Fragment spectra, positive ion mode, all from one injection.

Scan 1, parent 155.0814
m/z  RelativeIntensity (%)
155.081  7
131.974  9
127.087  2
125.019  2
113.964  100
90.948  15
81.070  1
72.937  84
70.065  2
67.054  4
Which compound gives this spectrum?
Ion formula C7H11N2O2+; adduct and structure open. Another ion of the same compound would help confirm this. Much of the strong signal is not assigned to this ion. RT 6.7 min.

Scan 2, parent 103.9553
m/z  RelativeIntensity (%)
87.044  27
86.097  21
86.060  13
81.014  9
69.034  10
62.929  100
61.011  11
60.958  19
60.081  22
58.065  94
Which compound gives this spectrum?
No confident formula. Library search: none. RT 6.1 min.

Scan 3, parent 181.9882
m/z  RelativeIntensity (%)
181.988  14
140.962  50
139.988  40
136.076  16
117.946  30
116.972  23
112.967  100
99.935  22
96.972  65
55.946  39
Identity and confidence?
Reads as inorganic or metal-containing ion. RT 5.8 min.

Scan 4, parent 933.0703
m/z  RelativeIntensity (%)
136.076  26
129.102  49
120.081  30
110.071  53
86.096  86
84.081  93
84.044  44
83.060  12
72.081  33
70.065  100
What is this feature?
Small ions: 136.076 C8H10NO+, 129.102 C6H13N2O+, 120.081 C8H10N+, 110.071 C5H8N3+, 86.096 C5H12N+, 84.081 C5H10N+, 84.044 C4H6NO+, 83.060 C4H7N2+, 72.081 C4H10N+, 70.065 C4H8N+. No confident formula. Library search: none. RT 6.0 min.

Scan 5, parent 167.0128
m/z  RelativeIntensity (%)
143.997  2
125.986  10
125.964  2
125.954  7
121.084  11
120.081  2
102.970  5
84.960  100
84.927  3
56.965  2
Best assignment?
Reads as inorganic or metal-containing ion. RT 5.9 min.

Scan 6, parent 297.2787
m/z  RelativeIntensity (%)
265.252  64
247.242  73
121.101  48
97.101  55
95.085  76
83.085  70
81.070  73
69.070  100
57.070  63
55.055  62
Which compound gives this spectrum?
A weak lead: FA 18:1 methyl ester, C19H36O2, [M+H]+. RT 6.6 min.
Peaks:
m/z 265.252 C18H33O+ loss of CH4O
m/z 247.242 C18H31+ loss of CH6O2
m/z 121.101 C9H13+
m/z 97.101 C7H13+
m/z 95.085 C7H11+
m/z 83.085 C6H11+
m/z 81.070 C6H9+
m/z 69.070 C5H9+
m/z 57.070 C4H9+
m/z 55.055 C4H7+

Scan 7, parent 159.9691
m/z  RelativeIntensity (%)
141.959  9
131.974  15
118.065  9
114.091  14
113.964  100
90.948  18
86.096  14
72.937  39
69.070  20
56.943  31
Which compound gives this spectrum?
Reads as inorganic or metal-containing ion. RT 6.3 min.

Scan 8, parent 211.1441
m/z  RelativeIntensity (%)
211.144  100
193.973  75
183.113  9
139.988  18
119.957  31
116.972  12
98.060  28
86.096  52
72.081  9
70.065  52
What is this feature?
Ion formula C11H19N2O2+; adduct and structure open. RT 5.7 min.
Peaks:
m/z 211.144 C11H19N2O2+ (precursor)
m/z 183.113 C9H15N2O2+ loss of C2H4
m/z 98.060 C5H8NO+
m/z 86.096 C5H12N+
m/z 72.081 C4H10N+
m/z 70.065 C4H8N+

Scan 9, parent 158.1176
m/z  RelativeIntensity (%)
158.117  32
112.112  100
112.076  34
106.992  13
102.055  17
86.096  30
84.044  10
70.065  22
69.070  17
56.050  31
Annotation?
C8H16NO2+; most likely C8H15NO2 as [M+H]+. No structure assigned. RT 6.1 min.
Candidates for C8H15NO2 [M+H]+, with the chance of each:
2-(ethenylamino)-4-methylpentanoic acid, C=CNC(CC(C)C)C(=O)O, p=0.12
2-methyl-4-(2-methylpropyl)-1,3-oxazolidin-5-one, CC(C)CC1NC(C)OC1=O, p=0.04
not listed, p=0.84
Peaks:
m/z 158.117 C8H16NO2+ (precursor)
m/z 112.112 C7H14N+ loss of CH2O2
m/z 112.076 C6H10NO+ loss of C2H6O
m/z 102.055 C4H8NO2+ loss of C4H8
m/z 86.096 C5H12N+ loss of C3H4O2
m/z 84.044 C4H6NO+ loss of C4H10O
m/z 70.065 C4H8N+ loss of C4H8O2
m/z 69.070 C5H9+ loss of C3H7NO2
m/z 56.050 C3H6N+

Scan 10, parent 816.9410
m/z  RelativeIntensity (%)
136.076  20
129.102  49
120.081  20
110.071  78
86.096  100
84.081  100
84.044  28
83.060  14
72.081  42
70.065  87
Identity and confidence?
Small ions: 136.076 C8H10NO+, 129.102 C6H13N2O+, 120.081 C8H10N+, 110.071 C5H8N3+, 86.096 C5H12N+, 84.081 C5H10N+, 84.044 C4H6NO+, 83.060 C4H7N2+, 72.081 C4H10N+, 70.065 C4H8N+. No confident formula. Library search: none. RT 6.1 min.

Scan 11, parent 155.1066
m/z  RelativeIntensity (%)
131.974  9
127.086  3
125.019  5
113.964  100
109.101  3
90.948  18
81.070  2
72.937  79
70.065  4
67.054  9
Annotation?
C9H15O2+; most likely C9H14O2 as [M+H]+. No structure assigned. Much of the strong signal is not assigned to this ion. RT 6.9 min.

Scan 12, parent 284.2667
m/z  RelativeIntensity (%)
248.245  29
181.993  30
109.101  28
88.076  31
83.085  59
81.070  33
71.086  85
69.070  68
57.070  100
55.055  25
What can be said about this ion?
Neutral losses: 2 H2O to 248.245. Small ions: 83.085 C6H11+, 81.070 C6H9+, 71.086 C5H11+, 69.070 C5H9+, 57.070 C4H9+, 55.055 C4H7+. No confident formula. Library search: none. RT 7.4 min.

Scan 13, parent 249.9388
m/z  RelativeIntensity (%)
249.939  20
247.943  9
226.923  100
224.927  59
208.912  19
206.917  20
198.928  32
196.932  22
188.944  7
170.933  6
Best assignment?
Reads as inorganic or metal-containing ion. RT 6.3 min.

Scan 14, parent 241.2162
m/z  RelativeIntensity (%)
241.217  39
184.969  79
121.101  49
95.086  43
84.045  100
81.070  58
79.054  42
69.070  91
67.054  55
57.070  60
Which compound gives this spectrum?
Small ions: 95.086 C7H11+, 81.070 C6H9+, 69.070 C5H9+, 67.054 C5H7+, 57.070 C4H9+. No confident formula. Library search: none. RT 7.0 min.

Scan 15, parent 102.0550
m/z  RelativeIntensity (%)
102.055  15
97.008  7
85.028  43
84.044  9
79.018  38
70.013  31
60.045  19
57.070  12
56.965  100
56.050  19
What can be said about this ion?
Tentative composition C4H8NO2+. Much of the strong signal is not assigned to this ion. RT 6.5 min.

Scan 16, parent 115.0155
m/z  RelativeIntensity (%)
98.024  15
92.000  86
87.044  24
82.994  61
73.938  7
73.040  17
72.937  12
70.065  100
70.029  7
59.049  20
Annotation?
No confident formula. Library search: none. RT 6.1 min.

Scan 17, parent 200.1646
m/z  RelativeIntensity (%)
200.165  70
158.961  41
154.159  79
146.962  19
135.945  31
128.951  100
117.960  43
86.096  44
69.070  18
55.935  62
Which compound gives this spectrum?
Tentative composition C11H22NO2+. The call may need more than this one scan. Much of the strong signal is not assigned to this ion. RT 6.0 min.

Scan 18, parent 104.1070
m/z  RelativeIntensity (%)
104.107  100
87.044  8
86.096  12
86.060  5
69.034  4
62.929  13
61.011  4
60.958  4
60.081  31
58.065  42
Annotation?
[M]+ of C5H14NO; best candidate, uncertain: Choline, C[N+](C)(C)CCO. Likely class: Organonitrogen compounds. RT 6.6 min.
Candidates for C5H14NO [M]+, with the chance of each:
Choline, C[N+](C)(C)CCO, p=0.53
not listed, p=0.47
Peaks:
m/z 104.107 C5H14NO+ (precursor)
m/z 86.096 C5H12N+ loss of H2O
m/z 60.081 C3H10N+ loss of C2H4O
m/z 58.065 C3H8N+ loss of C2H6O

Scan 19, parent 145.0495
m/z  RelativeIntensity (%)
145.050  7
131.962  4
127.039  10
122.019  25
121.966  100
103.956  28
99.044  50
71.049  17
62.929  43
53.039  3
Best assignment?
Ion formula C6H9O4+; adduct and structure open. Much of the strong signal is not assigned to this ion. RT 6.7 min.

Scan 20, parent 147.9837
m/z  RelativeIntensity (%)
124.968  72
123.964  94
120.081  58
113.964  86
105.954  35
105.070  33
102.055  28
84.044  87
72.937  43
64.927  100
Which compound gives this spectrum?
Reads as inorganic or metal-containing ion. This scan alone may not settle the call. RT 6.4 min.

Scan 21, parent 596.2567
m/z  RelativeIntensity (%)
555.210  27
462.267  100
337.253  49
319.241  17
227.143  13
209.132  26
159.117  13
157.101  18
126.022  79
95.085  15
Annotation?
Tentative composition C26H46NO10S2+. Likely class: Steroids and steroid derivatives. RT 5.8 min.
Peaks:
m/z 337.253 C24H33O+
m/z 319.241 C24H31+
m/z 227.143 C16H19O+
m/z 209.132 C16H17+
m/z 159.117 C12H15+
m/z 157.101 C12H13+
m/z 126.022 C2H8NO3S+
m/z 95.085 C7H11+

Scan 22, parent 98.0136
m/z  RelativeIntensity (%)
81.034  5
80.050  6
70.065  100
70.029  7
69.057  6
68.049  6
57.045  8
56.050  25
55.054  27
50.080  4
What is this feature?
No confident formula. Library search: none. RT 5.8 min.

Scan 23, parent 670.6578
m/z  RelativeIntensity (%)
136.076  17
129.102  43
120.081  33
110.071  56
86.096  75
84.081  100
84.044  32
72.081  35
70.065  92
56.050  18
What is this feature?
Small ions: 136.076 C8H10NO+, 129.102 C6H13N2O+, 120.081 C8H10N+, 110.071 C5H8N3+, 86.096 C5H12N+, 84.081 C5H10N+, 84.044 C4H6NO+, 72.081 C4H10N+, 70.065 C4H8N+, 56.050 C3H6N+. No confident formula. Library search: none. RT 6.2 min.

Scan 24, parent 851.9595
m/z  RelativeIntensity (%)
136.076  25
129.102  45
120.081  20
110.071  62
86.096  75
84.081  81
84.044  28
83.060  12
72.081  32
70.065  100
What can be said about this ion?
Small ions: 136.076 C8H10NO+, 129.102 C6H13N2O+, 120.081 C8H10N+, 110.071 C5H8N3+, 86.096 C5H12N+, 84.081 C5H10N+, 84.044 C4H6NO+, 83.060 C4H7N2+, 72.081 C4H10N+, 70.065 C4H8N+. No confident formula. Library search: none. RT 6.1 min.

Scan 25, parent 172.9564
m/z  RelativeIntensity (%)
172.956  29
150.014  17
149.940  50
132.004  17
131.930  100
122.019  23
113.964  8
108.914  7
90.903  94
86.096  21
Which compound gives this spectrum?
Reads as inorganic or metal-containing ion. RT 6.0 min.

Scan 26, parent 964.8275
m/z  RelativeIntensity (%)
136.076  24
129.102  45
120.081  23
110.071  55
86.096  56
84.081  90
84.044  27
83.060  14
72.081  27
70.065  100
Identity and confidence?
Small ions: 136.076 C8H10NO+, 129.102 C6H13N2O+, 120.081 C8H10N+, 110.071 C5H8N3+, 86.096 C5H12N+, 84.081 C5H10N+, 84.044 C4H6NO+, 83.060 C4H7N2+, 72.081 C4H10N+, 70.065 C4H8N+. No confident formula. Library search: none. RT 6.2 min.

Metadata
Organism or sample type: Mus musculus
Mass spectrometer: Q Exactive
Distance from anus: 10 cm
Treatment: Trypanosoma cruzi infection
Method: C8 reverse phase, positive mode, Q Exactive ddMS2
Time: 12 days post infection
Setting: ileum
Material: small intestine tissue
Health: Chagas disease
Study: Mice GIMap Small-Intestine Positive
Accession: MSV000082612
